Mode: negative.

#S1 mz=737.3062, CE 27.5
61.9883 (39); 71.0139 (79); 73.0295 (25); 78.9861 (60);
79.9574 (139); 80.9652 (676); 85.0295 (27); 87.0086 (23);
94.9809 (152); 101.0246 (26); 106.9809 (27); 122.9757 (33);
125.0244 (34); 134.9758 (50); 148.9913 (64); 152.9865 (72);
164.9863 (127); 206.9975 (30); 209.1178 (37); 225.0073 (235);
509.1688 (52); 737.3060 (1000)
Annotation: Best ion formula, uncertain: C33H53O16S-. Confidence 0.77.
Peak assignments: 71.0139 C3H3O2-; 78.9861 CH3O2S-; 80.9652 HO3S-; 94.9809 CH3O3S-; 122.9757 C2H3O4S-; 125.0244 C6H5O3-; 134.9758 C3H3O4S-; 148.9913 C4H5O4S-; 152.9865 C3H5O5S-; 164.9863 C4H5O5S-; 206.9975 C6H7O6S-; 209.1178 C12H17O3-; 225.0073 C6H9O7S-; 737.3060 precursor

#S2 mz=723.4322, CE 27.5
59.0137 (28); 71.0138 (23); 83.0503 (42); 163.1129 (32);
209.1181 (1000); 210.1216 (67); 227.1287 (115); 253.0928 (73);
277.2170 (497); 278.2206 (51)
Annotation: Tentative formulas, best first: C39H63O12- 0.90. If right, neutral C39H64O12, [M-H]-. Under C39H63O12-: peaks explained: 277.2170 C18H29O2-, 253.0928 C9H17O8-, 227.1287 C12H19O4-, 209.1181 C12H17O3-, 83.0503 C5H7O-. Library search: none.

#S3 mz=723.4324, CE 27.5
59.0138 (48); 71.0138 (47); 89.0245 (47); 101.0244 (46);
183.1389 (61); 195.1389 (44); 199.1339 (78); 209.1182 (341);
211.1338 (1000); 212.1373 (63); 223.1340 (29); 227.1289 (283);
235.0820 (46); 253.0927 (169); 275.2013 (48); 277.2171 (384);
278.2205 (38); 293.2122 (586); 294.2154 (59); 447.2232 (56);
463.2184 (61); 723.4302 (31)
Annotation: Tentative formulas, best first: C39H63O12- 0.89. Under C39H63O12-: fragments: 463.2184 C21H35O11-, 447.2232 C21H35O10-, 293.2122 C18H29O3-, 277.2171 C18H29O2-, 275.2013 C18H27O2-, 253.0927 C9H17O8-, 235.0820 C9H15O7-, 227.1289 C12H19O4-, 211.1338 C12H19O3-, 209.1182 C12H17O3-, 199.1339 C11H19O3-, 195.1389 C12H19O2-, 183.1389 C11H19O2-, 101.0244 C4H5O3-, 89.0245 C3H5O3-, 71.0138 C3H3O2-, 59.0138 C2H3O2-. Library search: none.

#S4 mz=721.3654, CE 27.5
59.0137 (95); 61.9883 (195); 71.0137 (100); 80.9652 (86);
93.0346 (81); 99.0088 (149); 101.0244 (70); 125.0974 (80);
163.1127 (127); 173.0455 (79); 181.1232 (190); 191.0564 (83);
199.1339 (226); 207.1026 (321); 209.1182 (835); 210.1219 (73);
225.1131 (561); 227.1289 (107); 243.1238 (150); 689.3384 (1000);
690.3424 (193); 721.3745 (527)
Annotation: Tentative formulas, best first: C34H57O16- 0.88. Under C34H57O16-: main product ions: 689.3384 C33H53O15-, 243.1238 C12H19O5-, 227.1289 C12H19O4-, 225.1131 C12H17O4-, 209.1182 C12H17O3-, 207.1026 C12H15O3-, 199.1339 C11H19O3-, 191.0564 C7H11O6-, 181.1232 C11H17O2-, 173.0455 C7H9O5-, 163.1127 C11H15O-, 125.0974 C8H13O-, 101.0244 C4H5O3-, 99.0088 C4H3O3-, 93.0346 C6H5O-, 71.0137 C3H3O2-, 59.0137 C2H3O2-. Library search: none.

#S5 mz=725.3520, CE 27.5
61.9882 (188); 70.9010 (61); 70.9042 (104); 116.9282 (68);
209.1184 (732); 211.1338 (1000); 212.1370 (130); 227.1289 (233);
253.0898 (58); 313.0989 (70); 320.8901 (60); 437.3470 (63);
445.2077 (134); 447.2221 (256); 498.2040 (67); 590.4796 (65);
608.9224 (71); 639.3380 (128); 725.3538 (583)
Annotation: No formula scored well. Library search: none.

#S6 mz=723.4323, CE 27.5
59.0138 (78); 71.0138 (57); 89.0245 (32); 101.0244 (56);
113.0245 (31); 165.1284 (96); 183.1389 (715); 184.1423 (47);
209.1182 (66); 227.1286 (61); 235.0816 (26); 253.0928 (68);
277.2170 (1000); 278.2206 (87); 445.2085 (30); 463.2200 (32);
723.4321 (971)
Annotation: Best ion formula, uncertain: C39H63O12-. Confidence 0.50.
Peak assignments: 59.0138 C2H3O2-; 71.0138 C3H3O2-; 101.0244 C4H5O3-; 165.1284 C11H17O-; 183.1389 C11H19O2-; 209.1182 C12H17O3-; 227.1286 C12H19O4-; 253.0928 C9H17O8-; 277.2170 C18H29O2-; 723.4321 precursor

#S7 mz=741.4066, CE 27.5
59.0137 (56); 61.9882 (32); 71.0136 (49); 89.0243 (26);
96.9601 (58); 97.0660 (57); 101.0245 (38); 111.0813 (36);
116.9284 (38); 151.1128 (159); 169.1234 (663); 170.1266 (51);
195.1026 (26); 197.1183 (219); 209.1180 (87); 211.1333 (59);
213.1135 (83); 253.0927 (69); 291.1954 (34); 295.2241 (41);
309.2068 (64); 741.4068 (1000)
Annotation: Ion C38H61O14-, likely [M-H]- of C38H62O14; structure open. Confidence 0.75.
Peak assignments: 59.0137 C2H3O2-; 71.0136 C3H3O2-; 97.0660 C6H9O-; 101.0245 C4H5O3-; 111.0813 C7H11O-; 151.1128 C10H15O-; 169.1234 C10H17O2-; 197.1183 C11H17O3-; 209.1180 C12H17O3-; 213.1135 C11H17O4-; 253.0927 C9H17O8-; 309.2068 C18H29O4-; 741.4068 precursor

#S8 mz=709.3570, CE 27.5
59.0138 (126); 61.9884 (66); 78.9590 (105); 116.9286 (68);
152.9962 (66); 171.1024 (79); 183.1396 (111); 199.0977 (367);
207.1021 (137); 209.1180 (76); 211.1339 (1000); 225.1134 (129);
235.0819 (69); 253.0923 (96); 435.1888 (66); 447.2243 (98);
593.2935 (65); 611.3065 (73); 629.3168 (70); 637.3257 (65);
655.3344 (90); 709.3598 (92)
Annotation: Fragments with one fitting formula: 59.0138 C2H3O2-. No formula scored well. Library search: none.

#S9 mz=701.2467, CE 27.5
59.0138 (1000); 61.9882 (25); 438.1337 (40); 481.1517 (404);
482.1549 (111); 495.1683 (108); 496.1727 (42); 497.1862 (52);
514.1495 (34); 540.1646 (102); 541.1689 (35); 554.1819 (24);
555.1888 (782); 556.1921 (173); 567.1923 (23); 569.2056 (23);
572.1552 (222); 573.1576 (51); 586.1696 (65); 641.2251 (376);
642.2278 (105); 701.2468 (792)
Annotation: Mass differences fit C2H4O2 to 641.2251, C6H10O4 to 555.1888. Fragments with one fitting formula: 59.0138 C2H3O2-. No formula scored well. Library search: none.

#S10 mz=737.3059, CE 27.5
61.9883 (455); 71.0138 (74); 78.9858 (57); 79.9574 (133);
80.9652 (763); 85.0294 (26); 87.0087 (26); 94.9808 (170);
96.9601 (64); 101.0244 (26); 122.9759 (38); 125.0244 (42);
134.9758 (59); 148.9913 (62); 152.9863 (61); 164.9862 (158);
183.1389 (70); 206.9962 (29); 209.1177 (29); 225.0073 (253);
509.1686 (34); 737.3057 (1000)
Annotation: Best ion formula, uncertain: C33H53O16S-. Confidence 0.77.
Peak assignments: 71.0138 C3H3O2-; 78.9858 CH3O2S-; 80.9652 HO3S-; 94.9808 CH3O3S-; 96.9601 HO4S-; 122.9759 C2H3O4S-; 125.0244 C6H5O3-; 134.9758 C3H3O4S-; 148.9913 C4H5O4S-; 152.9863 C3H5O5S-; 164.9862 C4H5O5S-; 183.1389 C11H19O2-; 225.0073 C6H9O7S-; 737.3057 precursor

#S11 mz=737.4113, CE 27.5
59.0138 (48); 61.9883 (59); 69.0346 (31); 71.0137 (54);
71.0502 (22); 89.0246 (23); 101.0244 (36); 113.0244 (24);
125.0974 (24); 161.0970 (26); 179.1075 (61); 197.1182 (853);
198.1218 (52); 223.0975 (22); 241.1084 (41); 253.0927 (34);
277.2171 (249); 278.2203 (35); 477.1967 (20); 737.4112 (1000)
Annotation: Ion C39H61O13-, likely [M-H]- of C39H62O13; structure open. Confidence 0.77.
Peak assignments: 59.0138 C2H3O2-; 71.0137 C3H3O2-; 101.0244 C4H5O3-; 179.1075 C11H15O2-; 197.1182 C11H17O3-; 241.1084 C12H17O5-; 277.2171 C18H29O2-; 737.4112 precursor

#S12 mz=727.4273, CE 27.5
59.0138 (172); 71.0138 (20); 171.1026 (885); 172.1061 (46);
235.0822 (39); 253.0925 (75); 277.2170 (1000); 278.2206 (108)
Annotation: Ion C38H63O13-, likely [M-H]- of C38H64O13; structure open. Confidence 0.76.
Peak assignments: 59.0138 C2H3O2-; 171.1026 C9H15O3-; 253.0925 C9H17O8-; 277.2170 C18H29O2-

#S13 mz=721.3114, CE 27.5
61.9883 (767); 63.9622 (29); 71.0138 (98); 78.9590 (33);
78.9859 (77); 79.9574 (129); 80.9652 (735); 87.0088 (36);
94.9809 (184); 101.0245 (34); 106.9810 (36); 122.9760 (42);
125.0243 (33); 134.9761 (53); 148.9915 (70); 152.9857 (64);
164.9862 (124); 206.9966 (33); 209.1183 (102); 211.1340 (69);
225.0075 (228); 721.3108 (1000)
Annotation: Fragments with one fitting formula: 71.0138 C3H3O2-. Tentative formulas, best first: C38H49N4O6S2- 0.18. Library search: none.

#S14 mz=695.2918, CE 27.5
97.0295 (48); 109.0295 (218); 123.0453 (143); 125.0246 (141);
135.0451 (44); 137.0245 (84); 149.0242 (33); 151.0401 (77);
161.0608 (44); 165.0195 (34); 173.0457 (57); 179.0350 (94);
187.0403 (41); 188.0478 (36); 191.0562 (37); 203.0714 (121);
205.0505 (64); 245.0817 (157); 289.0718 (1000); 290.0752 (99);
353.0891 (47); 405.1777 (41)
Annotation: Tentative formulas, best first: C34H47O15- 0.81. If right, neutral C34H48O15, [M-H]-. Under C34H47O15-: assigned ions: 405.1777 C18H29O10-, 353.0891 C16H17O9-, 289.0718 C15H13O6-, 245.0817 C14H13O4-, 205.0505 C11H9O4-, 203.0714 C12H11O3-, 187.0403 C11H7O3-, 179.0350 C9H7O4-, 173.0457 C7H9O5-, 161.0608 C10H9O2-, 151.0401 C8H7O3-, 137.0245 C7H5O3-, 135.0451 C8H7O2-, 125.0246 C6H5O3-, 123.0453 C7H7O2-, 109.0295 C6H5O2-, 97.0295 C5H5O2-. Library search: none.

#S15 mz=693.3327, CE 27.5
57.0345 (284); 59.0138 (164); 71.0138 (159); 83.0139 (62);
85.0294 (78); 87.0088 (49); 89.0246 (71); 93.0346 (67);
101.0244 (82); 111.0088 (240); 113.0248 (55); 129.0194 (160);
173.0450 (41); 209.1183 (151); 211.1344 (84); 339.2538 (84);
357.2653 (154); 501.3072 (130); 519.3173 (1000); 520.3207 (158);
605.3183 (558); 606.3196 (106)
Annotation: Fragments with one fitting formula: 129.0194 C5H5O4-, 113.0248 C5H5O3-, 111.0088 C5H3O3-, 101.0244 C4H5O3-, 93.0346 C6H5O-, 89.0246 C3H5O3-, 85.0294 C4H5O2-, 83.0139 C4H3O2-, 71.0138 C3H3O2-, 59.0138 C2H3O2-, 57.0345 C3H5O-. Tentative formulas, best first: C36H55O9P2- 0.50. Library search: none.

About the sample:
Source given for the study: Biancaea decapetala
Mass spectrometer: Q Exactive
Title: Reference metabolome of Biancaea decapetala, several tissues, redundant spectra removed
